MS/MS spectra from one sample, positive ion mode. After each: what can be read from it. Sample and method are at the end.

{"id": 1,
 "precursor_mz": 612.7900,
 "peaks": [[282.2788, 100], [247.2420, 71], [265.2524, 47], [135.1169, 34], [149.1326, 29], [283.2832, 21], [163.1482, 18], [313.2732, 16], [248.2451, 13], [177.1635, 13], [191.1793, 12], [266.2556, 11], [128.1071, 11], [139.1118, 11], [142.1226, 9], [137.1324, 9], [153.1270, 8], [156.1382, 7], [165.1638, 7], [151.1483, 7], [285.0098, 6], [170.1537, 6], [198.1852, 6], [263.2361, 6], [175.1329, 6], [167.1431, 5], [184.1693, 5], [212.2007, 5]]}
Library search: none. No confident formula. By mass alone: 151.1483 C11H19+, 149.1326 C11H17+, 135.1169 C10H15+. RT = 36.8 min

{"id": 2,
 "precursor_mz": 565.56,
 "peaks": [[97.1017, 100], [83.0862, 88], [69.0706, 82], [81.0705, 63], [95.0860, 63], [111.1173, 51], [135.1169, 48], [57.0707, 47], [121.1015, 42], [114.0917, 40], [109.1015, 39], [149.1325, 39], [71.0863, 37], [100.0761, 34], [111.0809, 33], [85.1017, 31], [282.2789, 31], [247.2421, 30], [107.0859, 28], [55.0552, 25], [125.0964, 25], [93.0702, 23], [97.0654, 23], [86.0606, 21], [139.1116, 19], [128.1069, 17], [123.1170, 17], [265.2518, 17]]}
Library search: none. No confident formula. By mass alone: 149.1325 C11H17+, 135.1169 C10H15+, 125.0964 C8H13O+, 123.1170 C9H15+, 121.1015 C9H13+, 114.0917 C6H12NO+, 111.1173 C8H15+, 111.0809 C7H11O+, 109.1015 C8H13+, 107.0859 C8H11+, 100.0761 C5H10NO+, 97.1017 C7H13+, 97.0654 C6H9O+, 95.0860 C7H11+, 93.0702 C7H9+, 86.0606 C4H8NO+, 85.1017 C6H13+, 83.0862 C6H11+, 81.0705 C6H9+, 71.0863 C5H11+, 69.0706 C5H9+, 57.0707 C4H9+. RT = 36.8 min

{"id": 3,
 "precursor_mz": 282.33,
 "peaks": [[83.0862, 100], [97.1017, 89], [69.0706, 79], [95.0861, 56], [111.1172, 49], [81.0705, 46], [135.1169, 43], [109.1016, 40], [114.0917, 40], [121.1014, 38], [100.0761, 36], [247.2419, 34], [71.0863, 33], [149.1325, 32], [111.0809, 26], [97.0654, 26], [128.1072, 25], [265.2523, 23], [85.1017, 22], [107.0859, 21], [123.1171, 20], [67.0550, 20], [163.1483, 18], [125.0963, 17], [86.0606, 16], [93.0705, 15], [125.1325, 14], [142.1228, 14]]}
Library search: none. No confident formula. By mass alone: 81.0705 C6H9+, 71.0863 C5H11+, 69.0706 C5H9+, 67.0550 C5H7+. RT = 36.8 min

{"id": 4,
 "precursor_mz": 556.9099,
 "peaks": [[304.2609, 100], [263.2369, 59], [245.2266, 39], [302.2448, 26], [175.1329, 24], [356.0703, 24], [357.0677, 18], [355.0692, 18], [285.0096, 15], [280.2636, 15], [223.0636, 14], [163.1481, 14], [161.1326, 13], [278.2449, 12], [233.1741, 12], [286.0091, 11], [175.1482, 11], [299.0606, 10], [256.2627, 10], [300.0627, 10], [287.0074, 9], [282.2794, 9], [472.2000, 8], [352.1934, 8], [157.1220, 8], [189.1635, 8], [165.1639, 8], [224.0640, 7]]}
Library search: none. No confident formula. By mass alone: 165.1639 C12H21+, 161.1326 C12H17+. RT = 36.8 min

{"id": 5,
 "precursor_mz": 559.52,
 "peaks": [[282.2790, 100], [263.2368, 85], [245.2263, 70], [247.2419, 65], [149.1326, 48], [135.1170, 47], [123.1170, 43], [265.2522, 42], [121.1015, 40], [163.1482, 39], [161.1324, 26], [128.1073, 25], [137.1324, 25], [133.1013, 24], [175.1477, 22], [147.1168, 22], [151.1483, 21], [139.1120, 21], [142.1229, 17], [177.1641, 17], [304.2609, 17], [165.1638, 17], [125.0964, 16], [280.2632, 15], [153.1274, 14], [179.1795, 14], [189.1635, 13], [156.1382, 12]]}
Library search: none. No confident formula. By mass alone: 151.1483 C11H19+, 149.1326 C11H17+, 142.1229 C8H16NO+, 139.1120 C9H15O+, 135.1170 C10H15+, 128.1073 C7H14NO+, 125.0964 C8H13O+, 123.1170 C9H15+, 121.1015 C9H13+. RT = 36.9 min

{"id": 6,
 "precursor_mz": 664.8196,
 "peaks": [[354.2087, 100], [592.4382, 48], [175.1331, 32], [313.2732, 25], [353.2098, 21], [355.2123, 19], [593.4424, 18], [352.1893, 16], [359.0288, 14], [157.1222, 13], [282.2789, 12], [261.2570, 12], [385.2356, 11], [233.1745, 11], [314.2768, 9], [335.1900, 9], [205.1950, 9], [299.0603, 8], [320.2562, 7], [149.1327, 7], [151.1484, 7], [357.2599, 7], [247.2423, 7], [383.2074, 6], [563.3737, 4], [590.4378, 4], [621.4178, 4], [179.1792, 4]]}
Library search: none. No confident formula. By mass alone: 151.1484 C11H19+, 149.1327 C11H17+. RT = 36.9 min

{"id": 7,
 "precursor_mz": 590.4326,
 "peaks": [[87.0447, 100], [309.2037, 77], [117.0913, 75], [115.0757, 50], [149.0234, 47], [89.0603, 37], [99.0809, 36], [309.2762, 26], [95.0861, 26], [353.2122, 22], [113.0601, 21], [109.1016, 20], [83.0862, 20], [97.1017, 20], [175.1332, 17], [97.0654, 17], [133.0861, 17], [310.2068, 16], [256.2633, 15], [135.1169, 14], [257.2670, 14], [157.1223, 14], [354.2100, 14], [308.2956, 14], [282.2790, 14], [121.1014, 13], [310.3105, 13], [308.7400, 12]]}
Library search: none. No confident formula. By mass alone: 135.1169 C10H15+, 121.1014 C9H13+, 117.0913 C6H13O2+, 115.0757 C6H11O2+, 113.0601 C6H9O2+, 109.1016 C8H13+, 99.0809 C6H11O+, 97.1017 C7H13+, 97.0654 C6H9O+, 95.0861 C7H11+, 89.0603 C4H9O2+, 87.0447 C4H7O2+, 83.0862 C6H11+. RT = 36.9 min

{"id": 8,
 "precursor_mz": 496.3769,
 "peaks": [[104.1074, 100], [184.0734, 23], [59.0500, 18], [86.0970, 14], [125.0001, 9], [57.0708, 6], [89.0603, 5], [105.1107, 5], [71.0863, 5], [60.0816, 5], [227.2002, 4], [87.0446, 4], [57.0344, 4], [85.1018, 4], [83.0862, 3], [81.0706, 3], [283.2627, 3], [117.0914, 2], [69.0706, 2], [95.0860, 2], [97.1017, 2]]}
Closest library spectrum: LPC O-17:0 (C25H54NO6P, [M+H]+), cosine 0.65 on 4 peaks; too weak to name it. No confident formula. By mass alone: 104.1074 C5H14NO+, 89.0603 C4H9O2+, 86.0970 C5H12N+, 71.0863 C5H11+, 59.0500 C3H7O+. RT = 36.9 min

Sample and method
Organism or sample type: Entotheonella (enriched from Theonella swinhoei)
Instrument: Q Exactive
Study: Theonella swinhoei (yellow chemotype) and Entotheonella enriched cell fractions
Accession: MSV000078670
